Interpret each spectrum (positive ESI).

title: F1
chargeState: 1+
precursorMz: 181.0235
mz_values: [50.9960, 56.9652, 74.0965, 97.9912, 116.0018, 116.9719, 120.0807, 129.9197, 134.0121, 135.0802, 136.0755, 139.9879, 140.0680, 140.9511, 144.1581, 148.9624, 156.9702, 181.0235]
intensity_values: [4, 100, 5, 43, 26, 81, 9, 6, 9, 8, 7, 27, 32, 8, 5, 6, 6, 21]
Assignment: No confident formula. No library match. Observed at 3.0 min.

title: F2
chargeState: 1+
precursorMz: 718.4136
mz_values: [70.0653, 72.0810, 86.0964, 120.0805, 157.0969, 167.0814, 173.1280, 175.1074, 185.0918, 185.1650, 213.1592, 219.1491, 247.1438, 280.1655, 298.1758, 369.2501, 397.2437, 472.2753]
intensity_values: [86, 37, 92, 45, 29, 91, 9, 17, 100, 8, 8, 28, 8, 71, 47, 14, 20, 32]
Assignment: Ion C35H56N7O9+, likely [M+H]+ of C35H55N7O9; structure open. Estimated probability 0.73. Observed at 3.4 min.
Assigned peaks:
  m/z 472.2753 C21H38N5O7+
  m/z 369.2501 C18H33N4O4+
  m/z 298.1758 C14H24N3O4+
  m/z 280.1655 C14H22N3O3+
  m/z 247.1438 C14H19N2O2+
  m/z 219.1491 C13H19N2O+
  m/z 213.1592 C11H21N2O2+
  m/z 185.1650 C10H21N2O+
  m/z 185.0918 C8H13N2O3+
  m/z 175.1074 C7H15N2O3+
  m/z 173.1280 C8H17N2O2+
  m/z 167.0814 C8H11N2O2+
  m/z 157.0969 C7H13N2O2+
  m/z 120.0805 C8H10N+
  m/z 86.0964 C5H12N+
  m/z 72.0810 C4H10N+
  m/z 70.0653 C4H8N+

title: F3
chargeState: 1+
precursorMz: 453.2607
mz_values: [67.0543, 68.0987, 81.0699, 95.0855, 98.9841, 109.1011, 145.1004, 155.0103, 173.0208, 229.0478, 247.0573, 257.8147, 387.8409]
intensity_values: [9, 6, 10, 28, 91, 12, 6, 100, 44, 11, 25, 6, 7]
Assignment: Ion C21H42O8P+, likely [M+H]+ of C21H41O8P; structure open. Class: Glycerophospholipids. Estimated probability 0.84. Observed at 6.0 min.
Assigned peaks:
  m/z 247.0573 C6H16O8P+
  m/z 229.0478 C6H14O7P+
  m/z 173.0208 C3H10O6P+
  m/z 155.0103 C3H8O5P+
  m/z 145.1004 C11H13+
  m/z 109.1011 C8H13+
  m/z 98.9841 H4O4P+
  m/z 95.0855 C7H11+
  m/z 81.0699 C6H9+
  m/z 67.0543 C5H7+

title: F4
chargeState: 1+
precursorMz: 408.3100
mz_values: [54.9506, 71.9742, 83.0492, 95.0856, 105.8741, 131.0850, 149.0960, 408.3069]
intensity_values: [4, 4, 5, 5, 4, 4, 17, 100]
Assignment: Ranked ion formulas (unconfirmed): C24H42NO4+, score 0.57. Assuming C24H42NO4+: peaks explained: 149.0960 C10H13O+, 131.0850 C10H11+, 95.0856 C7H11+, 83.0492 C5H7O+. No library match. Observed at 6.5 min.

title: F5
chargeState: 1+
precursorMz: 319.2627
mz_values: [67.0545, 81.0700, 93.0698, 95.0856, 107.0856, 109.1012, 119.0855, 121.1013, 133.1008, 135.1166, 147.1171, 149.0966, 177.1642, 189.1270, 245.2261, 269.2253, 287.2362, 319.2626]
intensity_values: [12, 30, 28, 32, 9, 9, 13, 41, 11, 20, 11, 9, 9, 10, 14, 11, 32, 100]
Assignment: Tentatively the lipid FA 20:3;O methyl ester (C21H36O3, [M+H-H2O]+). Estimated probability 0.72. Observed at 8.7 min.
Assigned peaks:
  m/z 319.2626 precursor
  m/z 287.2362 C20H31O+ loss of CH4O
  m/z 269.2253 C20H29+ loss of CH6O2
  m/z 245.2261 C18H29+ loss of C3H6O2
  m/z 189.1270 C13H17O+
  m/z 177.1642 C13H21+
  m/z 149.0966 C10H13O+
  m/z 147.1171 C11H15+
  m/z 135.1166 C10H15+
  m/z 133.1008 C10H13+
  m/z 121.1013 C9H13+
  m/z 119.0855 C9H11+
  m/z 109.1012 C8H13+
  m/z 107.0856 C8H11+
  m/z 95.0856 C7H11+
  m/z 93.0698 C7H9+
  m/z 81.0700 C6H9+
  m/z 67.0545 C5H7+

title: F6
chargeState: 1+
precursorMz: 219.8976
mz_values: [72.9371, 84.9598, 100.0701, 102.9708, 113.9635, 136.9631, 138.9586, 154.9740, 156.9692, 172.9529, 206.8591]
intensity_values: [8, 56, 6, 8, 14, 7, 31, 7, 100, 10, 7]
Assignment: Likely inorganic or metal-containing ion. Estimated probability 0.80. Observed at 12.1 min.

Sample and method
Sample origin: Rattus norvegicus
MS platform: Q Exactive
Study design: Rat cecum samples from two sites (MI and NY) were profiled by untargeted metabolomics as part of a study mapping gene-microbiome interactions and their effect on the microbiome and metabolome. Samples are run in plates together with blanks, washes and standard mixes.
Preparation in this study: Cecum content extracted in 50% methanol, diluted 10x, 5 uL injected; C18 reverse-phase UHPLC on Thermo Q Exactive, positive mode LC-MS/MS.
Sample metadata: setting: site MI; material: cecum; method: C18 reverse phase, positive mode, Q Exactive; extract: 50% MeOH
Title: CMI - SEED - Cecum Metabolomics
